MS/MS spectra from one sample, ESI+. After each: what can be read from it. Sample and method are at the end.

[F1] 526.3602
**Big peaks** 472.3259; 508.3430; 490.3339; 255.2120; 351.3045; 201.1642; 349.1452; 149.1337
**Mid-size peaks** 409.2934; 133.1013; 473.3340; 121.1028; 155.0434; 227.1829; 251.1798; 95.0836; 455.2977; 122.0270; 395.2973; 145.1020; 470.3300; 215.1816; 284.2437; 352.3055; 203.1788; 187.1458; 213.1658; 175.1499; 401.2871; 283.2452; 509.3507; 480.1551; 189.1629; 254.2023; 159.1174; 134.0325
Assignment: Mass differences fit 2 H2O to 490.3339. Peaks explained: 508.3430 C29H50NO4S+, 490.3339 C29H48NO3S+, 351.3045 C26H39+, 201.1642 C15H21+. The ion is C29H52NO5S+. Confidence 0.92. Retention 304 s.

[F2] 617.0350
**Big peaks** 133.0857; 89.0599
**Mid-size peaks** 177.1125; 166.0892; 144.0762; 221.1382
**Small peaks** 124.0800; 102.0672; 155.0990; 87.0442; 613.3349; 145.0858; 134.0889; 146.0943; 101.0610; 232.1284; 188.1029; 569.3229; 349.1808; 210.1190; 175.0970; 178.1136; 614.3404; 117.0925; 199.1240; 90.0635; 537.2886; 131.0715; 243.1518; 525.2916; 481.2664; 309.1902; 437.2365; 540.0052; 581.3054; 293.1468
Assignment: By mass alone: 145.0858 C7H13O3+, 144.0762 C5H10N3O2+, 133.0857 C6H13O3+, 89.0599 C4H9O2+, 87.0442 C4H7O2+. Retention 263 s.

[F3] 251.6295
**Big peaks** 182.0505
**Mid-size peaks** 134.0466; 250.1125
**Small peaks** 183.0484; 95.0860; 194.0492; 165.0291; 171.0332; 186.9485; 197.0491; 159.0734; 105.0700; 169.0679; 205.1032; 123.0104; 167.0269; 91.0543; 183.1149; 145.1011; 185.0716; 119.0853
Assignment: Not annotated. Retention 269 s.

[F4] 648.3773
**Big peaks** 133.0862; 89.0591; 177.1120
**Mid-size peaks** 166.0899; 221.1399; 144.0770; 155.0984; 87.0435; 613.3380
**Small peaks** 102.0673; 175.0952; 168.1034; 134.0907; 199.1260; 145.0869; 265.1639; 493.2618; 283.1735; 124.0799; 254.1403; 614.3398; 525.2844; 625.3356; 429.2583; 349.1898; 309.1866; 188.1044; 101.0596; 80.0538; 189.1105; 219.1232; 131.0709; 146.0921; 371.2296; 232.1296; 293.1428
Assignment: By mass alone: 133.0862 C6H13O3+, 89.0591 C4H9O2+, 87.0435 C4H7O2+. Retention 265 s.

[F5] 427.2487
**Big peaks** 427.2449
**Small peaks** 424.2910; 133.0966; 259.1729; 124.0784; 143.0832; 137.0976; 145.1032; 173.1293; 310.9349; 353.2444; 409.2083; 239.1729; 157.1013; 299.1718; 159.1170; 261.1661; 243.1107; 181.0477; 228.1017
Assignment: Mass differences fit C2H2O3 to 353.2444. Best ion formula, uncertain: C24H36NaO5+. Retention 269 s.

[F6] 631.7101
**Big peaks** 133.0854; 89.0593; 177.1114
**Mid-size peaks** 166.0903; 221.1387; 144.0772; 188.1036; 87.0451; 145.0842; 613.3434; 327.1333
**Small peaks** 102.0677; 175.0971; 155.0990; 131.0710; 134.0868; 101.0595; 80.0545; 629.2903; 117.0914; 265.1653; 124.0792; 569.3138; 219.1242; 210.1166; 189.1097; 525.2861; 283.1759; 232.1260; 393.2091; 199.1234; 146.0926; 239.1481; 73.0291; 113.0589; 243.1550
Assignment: By mass alone: 133.0854 C6H13O3+, 117.0914 C6H13O2+, 101.0595 C5H9O2+, 89.0593 C4H9O2+. Retention 264 s.

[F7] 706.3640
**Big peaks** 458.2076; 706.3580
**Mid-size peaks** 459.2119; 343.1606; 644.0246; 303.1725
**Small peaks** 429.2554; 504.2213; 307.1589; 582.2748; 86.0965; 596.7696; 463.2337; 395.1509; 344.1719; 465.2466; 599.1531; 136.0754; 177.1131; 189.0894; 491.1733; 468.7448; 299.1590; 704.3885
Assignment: By mass alone: 136.0754 C8H10NO+, 86.0965 C5H12N+. Retention 274 s.

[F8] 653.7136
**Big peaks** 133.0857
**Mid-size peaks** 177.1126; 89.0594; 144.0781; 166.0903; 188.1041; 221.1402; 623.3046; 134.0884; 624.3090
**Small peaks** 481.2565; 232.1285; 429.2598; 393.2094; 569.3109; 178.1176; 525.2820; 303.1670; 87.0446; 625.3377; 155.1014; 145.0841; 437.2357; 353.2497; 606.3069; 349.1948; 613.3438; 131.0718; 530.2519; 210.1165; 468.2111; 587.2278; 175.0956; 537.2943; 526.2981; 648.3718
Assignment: By mass alone: 133.0857 C6H13O3+, 89.0594 C4H9O2+. Retention 265 s.

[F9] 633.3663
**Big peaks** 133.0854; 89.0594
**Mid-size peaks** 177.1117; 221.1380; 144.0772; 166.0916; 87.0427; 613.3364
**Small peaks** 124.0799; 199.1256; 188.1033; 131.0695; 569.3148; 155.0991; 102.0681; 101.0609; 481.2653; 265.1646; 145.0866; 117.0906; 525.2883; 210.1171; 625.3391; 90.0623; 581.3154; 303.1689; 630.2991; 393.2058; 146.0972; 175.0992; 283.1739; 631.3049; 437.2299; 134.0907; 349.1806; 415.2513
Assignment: By mass alone: 133.0854 C6H13O3+, 117.0906 C6H13O2+, 89.0594 C4H9O2+. Retention 264 s.

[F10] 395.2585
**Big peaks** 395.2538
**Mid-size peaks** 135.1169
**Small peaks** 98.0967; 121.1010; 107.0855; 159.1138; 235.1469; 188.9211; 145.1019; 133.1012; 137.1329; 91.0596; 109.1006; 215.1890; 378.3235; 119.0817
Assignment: Best ion formula, uncertain: C24H36NaO3+. Confidence 0.62. Retention 292 s.

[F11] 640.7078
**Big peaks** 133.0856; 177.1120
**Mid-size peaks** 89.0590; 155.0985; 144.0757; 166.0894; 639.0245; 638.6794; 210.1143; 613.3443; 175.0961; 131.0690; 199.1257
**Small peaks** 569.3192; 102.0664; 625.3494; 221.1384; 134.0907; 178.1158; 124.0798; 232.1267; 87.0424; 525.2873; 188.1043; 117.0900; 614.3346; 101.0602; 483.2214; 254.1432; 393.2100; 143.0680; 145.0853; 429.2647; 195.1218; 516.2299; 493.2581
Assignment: By mass alone: 133.0856 C6H13O3+, 89.0590 C4H9O2+. Retention 265 s.

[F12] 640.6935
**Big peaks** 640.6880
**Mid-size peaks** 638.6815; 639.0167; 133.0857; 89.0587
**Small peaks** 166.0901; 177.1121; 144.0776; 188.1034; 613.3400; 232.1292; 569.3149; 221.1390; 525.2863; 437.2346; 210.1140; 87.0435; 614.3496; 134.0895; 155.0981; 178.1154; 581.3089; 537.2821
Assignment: By mass alone: 133.0857 C6H13O3+, 87.0435 C4H7O2+. Retention 263 s.

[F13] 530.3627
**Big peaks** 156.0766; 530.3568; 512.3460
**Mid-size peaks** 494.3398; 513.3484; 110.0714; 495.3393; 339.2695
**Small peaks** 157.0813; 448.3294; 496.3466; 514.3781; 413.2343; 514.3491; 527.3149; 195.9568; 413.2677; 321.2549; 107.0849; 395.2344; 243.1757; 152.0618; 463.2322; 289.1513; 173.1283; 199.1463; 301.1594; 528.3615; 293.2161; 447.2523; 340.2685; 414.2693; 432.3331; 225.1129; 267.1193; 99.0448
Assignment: Tentatively His-CDCA, CC(CCC(=O)NC(Cc1cnc[nH]1)C(=O)O)C1CCC2C3C(O)CC4CC(O)CCC4(C)C3CCC12C or a related isomer (C30H47N3O5, [M+H]+). This scan alone may not settle the call. Confidence 0.55. Retention 284 s.
Ranked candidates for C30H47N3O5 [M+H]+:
  His-CDCA, CC(CCC(=O)NC(Cc1cnc[nH]1)C(=O)O)C1CCC2C3C(O)CC4CC(O)CCC4(C)C3CCC12C: 0.17
  His-DCA, CC(CCC(=O)NC(Cc1cnc[nH]1)C(=O)O)C1CCC2C3CCC4CC(O)CCC4(C)C3CC(O)C12C: 0.03
  other: 0.80

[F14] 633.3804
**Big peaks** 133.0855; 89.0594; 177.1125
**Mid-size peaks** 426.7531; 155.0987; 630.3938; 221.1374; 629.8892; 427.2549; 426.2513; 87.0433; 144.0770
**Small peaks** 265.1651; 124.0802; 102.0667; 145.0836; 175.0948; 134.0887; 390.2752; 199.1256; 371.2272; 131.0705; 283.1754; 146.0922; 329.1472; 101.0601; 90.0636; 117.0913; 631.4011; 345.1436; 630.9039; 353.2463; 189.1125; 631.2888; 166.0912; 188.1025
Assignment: By mass alone: 146.0922 C5H12N3O2+, 133.0855 C6H13O3+, 131.0705 C6H11O3+, 117.0913 C6H13O2+, 101.0601 C5H9O2+, 89.0594 C4H9O2+, 87.0433 C4H7O2+. Retention 265 s.

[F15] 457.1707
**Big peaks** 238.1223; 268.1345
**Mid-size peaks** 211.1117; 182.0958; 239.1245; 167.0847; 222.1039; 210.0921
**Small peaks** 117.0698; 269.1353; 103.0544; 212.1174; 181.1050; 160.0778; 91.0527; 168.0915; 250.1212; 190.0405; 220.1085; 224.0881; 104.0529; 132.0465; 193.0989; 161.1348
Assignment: By mass alone: 117.0698 C9H9+, 103.0544 C8H7+. Retention 280 s.

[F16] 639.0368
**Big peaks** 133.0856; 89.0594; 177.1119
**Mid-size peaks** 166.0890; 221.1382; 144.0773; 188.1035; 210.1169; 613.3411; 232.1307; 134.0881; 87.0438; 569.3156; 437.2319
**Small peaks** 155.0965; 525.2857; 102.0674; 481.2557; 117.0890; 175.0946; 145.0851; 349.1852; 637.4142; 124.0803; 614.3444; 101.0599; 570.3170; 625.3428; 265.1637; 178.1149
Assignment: By mass alone: 133.0856 C6H13O3+, 101.0599 C5H9O2+, 89.0594 C4H9O2+, 87.0438 C4H7O2+. Retention 264 s.

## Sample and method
Source: Homo sapiens
MS platform: maXis
Preparation in this study: Fecal extracts analysed by C18 reversed-phase UHPLC coupled to a high-resolution Q-Exactive mass spectrometer.
Study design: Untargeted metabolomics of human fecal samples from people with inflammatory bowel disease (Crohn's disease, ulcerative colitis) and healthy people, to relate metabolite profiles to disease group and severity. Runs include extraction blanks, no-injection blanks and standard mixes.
Clinical group: Crohn's disease
Material: feces
Study: IBD Severity Part 2 Human Samples
